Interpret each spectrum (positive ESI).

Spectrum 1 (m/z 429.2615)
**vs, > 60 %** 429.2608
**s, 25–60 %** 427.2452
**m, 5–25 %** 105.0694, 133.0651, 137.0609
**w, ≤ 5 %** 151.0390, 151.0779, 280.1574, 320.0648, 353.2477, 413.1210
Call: Ion formula probably C24H38NaO5+. Retention 203 s.

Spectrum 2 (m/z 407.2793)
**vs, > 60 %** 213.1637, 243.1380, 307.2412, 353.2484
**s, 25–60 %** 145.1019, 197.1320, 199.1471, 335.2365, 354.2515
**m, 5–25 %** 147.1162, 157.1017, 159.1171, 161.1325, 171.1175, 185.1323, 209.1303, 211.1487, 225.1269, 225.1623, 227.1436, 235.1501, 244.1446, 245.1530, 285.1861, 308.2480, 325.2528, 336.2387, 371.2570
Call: [M+H]+ of C24H38O5, probably 3-alpha-7-beta-12-keto, CC(CCC(=O)O)C1CCC2C3C(O)CC4CC(O)CCC4(C)C3CC(=O)C12C. (p = 0.79). Retention 202 s.
Possible structures for C24H38O5 [M+H]+ (probability): 3-alpha-7-beta-12-keto, CC(CCC(=O)O)C1CCC2C3C(O)CC4CC(O)CCC4(C)C3CC(=O)C12C 79%; CC(CCC(=O)O)C1CC(=O)C2C3CCC4CC(O)CCC4(C)C3CC(O)C12C 3%; none of these 18%
Fragment ions: 145.1019 C11H13+; 147.1162 C11H15+; 157.1017 C12H13+; 159.1171 C12H15+; 161.1325 C12H17+; 171.1175 C13H15+; 185.1323 C14H17+; 197.1320 C15H17+; 211.1487 C16H19+; 213.1637 C16H21+; 245.1530 C16H21O2+; 307.2412 C23H31+; 325.2528 C23H33O+ (loss of CH6O4); 335.2365 C24H31O+ (loss of H8O4); 353.2484 C24H33O2+ (loss of 3 H2O); 371.2570 C24H35O3+ (loss of 2 H2O)

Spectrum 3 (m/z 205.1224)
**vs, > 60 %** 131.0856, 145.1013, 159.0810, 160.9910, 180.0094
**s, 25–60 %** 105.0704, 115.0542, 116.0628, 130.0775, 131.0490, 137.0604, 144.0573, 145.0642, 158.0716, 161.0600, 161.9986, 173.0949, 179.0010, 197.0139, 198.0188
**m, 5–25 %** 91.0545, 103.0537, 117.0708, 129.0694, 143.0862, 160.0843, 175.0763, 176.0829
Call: Ion formula probably C13H17O2+. (p = 0.89). Retention 252 s.
Fragment ions: 91.0545 C7H7+; 103.0537 C8H7+; 105.0704 C8H9+; 115.0542 C9H7+ (loss of C4H10O2); 116.0628 C9H8+•; 117.0708 C9H9+ (loss of C4H8O2); 129.0694 C10H9+ (loss of C3H8O2); 130.0775 C10H10+•; 131.0490 C9H7O+ (loss of C4H10O); 131.0856 C10H11+ (loss of C3H6O2); 137.0604 C8H9O2+ (loss of C5H8); 143.0862 C11H11+ (loss of C2H6O2); 144.0573 C10H8O+•; 145.0642 C10H9O+ (loss of C3H8O); 145.1013 C11H13+ (loss of C2H4O2); 159.0810 C11H11O+ (loss of C2H6O); 161.0600 C10H9O2+ (loss of C3H8); 175.0763 C11H11O2+ (loss of C2H6); 176.0829 C11H12O2+•

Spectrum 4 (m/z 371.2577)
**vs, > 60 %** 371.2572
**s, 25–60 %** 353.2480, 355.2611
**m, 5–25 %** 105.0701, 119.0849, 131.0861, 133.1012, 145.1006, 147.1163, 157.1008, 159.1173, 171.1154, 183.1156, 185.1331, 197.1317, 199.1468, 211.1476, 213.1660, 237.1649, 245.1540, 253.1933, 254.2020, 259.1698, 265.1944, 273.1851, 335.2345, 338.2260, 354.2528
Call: Likely formula C24H38O5 ([M+H-2H2O]+, ion C24H35O3+). Likely class: Steroids and steroid derivatives. (p = 0.73). Retention 214 s.
Possible structures for C24H38O5 [M+H-2H2O]+ (probability): CC(CCC(=O)O)C1CCC2C3C(=CC(O)C12C)C1(C)CCC(O)CC1CC3O 12%; CC(CCC(=O)O)C1CCC2C3C(=O)C(O)C4CC(O)CCC4(C)C3CCC12C 10%; CC(CCC(=O)O)C1CCC2C3C(O)C=C4CC(O)CCC4(C)C3C(O)CC12C 3%; none of these 75%
Fragment ions: 105.0701 C8H9+; 119.0849 C9H11+; 131.0861 C10H11+; 133.1012 C10H13+; 145.1006 C11H13+; 147.1163 C11H15+; 157.1008 C12H13+; 159.1173 C12H15+; 185.1331 C14H17+; 197.1317 C15H17+; 211.1476 C16H19+; 237.1649 C18H21+; 245.1540 C16H21O2+; 259.1698 C17H23O2+; 265.1944 C20H25+; 273.1851 C18H25O2+ (loss of C6H10O); 353.2480 C24H33O2+ (loss of H2O); 371.2572 precursor

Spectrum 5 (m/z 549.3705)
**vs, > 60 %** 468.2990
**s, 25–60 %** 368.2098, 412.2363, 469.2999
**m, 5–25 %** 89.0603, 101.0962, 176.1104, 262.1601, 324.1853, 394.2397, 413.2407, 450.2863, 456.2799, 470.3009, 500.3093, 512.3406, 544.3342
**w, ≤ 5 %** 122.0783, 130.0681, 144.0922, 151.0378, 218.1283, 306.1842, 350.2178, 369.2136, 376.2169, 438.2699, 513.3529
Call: Small ions: 101.0962 C6H13O+, 89.0603 C4H9O2+. Retention 233 s.

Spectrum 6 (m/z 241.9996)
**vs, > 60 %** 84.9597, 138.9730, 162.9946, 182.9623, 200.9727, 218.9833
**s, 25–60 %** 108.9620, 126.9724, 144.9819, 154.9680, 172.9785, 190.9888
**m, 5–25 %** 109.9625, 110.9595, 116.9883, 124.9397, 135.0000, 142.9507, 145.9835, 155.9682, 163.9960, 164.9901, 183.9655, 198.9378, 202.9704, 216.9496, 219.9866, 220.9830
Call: Likely inorganic or metal-containing ion. (p = 0.80). Retention 13 s.

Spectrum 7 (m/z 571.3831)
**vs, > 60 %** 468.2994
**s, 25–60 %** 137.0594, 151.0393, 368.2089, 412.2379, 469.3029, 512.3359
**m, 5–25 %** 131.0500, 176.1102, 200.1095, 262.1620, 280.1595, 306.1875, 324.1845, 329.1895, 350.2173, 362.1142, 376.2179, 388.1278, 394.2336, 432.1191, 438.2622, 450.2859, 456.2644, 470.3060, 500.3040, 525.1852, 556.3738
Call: No annotation. Retention 236 s.

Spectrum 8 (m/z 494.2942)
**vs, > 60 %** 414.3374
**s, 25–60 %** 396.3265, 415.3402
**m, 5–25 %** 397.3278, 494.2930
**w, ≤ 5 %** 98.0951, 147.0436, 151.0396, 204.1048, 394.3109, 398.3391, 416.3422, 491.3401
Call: Likely formula C27H43NO5S ([M+H]+, ion C27H44NO5S+). (p = 0.81). Retention 178 s.
Fragment ions: 396.3265 C27H42NO+ (loss of H2O4S); 414.3374 C27H44NO2+ (loss of SO3); 494.2930 precursor

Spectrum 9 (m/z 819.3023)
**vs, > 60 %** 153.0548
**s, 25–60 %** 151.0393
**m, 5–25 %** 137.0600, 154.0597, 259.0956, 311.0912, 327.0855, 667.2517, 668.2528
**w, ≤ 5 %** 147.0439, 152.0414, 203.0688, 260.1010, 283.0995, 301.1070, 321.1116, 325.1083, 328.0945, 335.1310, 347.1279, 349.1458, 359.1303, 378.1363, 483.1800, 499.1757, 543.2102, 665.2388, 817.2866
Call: Small ions: 153.0548 C8H9O3+, 137.0600 C8H9O2+. Retention 210 s.

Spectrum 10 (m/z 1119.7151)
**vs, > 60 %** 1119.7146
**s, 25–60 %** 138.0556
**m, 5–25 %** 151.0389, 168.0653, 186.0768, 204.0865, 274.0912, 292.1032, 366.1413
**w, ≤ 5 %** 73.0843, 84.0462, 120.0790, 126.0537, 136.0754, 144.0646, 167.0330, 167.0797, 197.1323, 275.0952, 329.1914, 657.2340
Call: Small ions: 168.0653 C8H10NO3+, 136.0754 C8H10NO+. Retention 235 s.

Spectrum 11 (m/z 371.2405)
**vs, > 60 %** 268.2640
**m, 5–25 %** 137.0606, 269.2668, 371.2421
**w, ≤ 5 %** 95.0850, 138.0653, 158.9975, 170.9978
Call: Ion formula probably C18H36NaO6+. This spectrum alone may not be enough to confirm it. Some main peaks are unassigned, so the spectrum may be mixed. Retention 249 s.

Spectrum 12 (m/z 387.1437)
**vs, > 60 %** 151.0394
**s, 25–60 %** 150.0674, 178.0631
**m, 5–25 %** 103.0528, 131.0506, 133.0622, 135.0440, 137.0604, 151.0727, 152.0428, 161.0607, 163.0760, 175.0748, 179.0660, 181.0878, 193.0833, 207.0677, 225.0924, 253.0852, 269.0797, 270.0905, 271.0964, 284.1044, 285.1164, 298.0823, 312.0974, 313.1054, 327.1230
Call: Ion formula probably C21H23O7+. (p = 0.69). Retention 182 s.
Fragment ions: 135.0440 C8H7O2+; 137.0604 C8H9O2+; 150.0674 C9H10O2+•; 151.0394 C8H7O3+; 161.0607 C10H9O2+; 163.0760 C10H11O2+; 175.0748 C11H11O2+; 178.0631 C10H10O3+•; 253.0852 C16H13O3+; 271.0964 C16H15O4+; 284.1044 C17H16O4+•; 327.1230 C19H19O5+ (loss of C2H4O2)

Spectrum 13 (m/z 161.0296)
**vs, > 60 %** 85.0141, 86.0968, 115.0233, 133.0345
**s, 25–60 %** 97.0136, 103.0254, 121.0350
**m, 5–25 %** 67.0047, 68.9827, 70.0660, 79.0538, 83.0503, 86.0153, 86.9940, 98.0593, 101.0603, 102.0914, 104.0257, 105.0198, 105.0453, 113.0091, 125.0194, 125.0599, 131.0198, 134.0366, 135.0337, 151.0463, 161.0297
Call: Precursor loses CO to 133.0345, CH2O2 to 115.0233, CH2O2 + H2O to 97.0136. Retention 14 s.

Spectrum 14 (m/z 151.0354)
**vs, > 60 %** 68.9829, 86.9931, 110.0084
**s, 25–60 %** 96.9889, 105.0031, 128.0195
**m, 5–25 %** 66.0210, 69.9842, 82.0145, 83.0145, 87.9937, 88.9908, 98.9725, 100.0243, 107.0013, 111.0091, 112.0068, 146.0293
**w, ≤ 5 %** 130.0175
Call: Likely magnesium adduct ion: MgC5H7N2O2+. (p = 0.53). Retention 13 s.

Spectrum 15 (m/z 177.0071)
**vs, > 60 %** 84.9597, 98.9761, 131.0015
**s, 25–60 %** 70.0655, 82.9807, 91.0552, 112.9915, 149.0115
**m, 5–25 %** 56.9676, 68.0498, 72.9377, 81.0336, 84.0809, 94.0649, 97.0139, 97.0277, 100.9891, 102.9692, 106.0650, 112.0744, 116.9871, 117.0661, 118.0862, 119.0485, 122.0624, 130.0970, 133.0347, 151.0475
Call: Precursor loses CO to 149.0115, CH2O2 to 131.0015, C2H4O2 to 116.9871, CH2O2 + H2O to 112.9915. Small ions: 68.0498 C4H6N+. Retention 14 s.

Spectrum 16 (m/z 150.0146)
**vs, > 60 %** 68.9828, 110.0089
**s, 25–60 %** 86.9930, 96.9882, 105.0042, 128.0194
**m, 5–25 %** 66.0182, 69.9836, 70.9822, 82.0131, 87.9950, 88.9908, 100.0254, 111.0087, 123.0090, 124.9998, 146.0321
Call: Likely magnesium adduct ion: MgC4H7O3Na+. (p = 0.57). Retention 12 s.

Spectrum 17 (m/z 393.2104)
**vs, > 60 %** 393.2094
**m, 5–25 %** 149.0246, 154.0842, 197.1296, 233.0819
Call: Ion formula probably C16H34NaO9+. This ion alone may not settle the call. Retention 150 s.

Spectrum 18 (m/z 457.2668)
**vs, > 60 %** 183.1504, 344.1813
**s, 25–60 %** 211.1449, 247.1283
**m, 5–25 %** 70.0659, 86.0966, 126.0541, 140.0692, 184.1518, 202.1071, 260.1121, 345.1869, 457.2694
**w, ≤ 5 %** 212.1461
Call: Likely formula C21H36N4O7 ([M+H]+, ion C21H37N4O7+). (p = 0.99). Retention 147 s.
Fragment ions: 70.0659 C4H8N+; 86.0966 C5H12N+; 202.1071 C9H16NO4+; 211.1449 C11H19N2O2+; 247.1283 C10H19N2O5+; 260.1121 C11H18NO6+; 344.1813 C15H26N3O6+; 457.2694 precursor

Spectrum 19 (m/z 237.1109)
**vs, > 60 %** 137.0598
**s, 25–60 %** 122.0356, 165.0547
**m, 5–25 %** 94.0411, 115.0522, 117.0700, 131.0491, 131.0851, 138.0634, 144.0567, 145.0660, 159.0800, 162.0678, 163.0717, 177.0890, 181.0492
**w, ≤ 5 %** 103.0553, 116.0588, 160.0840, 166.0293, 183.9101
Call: Likely formula C13H16O4 ([M+H]+, ion C13H17O4+). (p = 0.80). Retention 173 s.
Fragment ions: 103.0553 C8H7+; 117.0700 C9H9+; 122.0356 C7H6O2+•; 131.0491 C9H7O+; 131.0851 C10H11+; 137.0598 C8H9O2+; 159.0800 C11H11O+ (loss of C2H6O3); 162.0678 C10H10O2+•; 165.0547 C9H9O3+ (loss of C4H8O); 181.0492 C9H9O4+ (loss of C4H8)
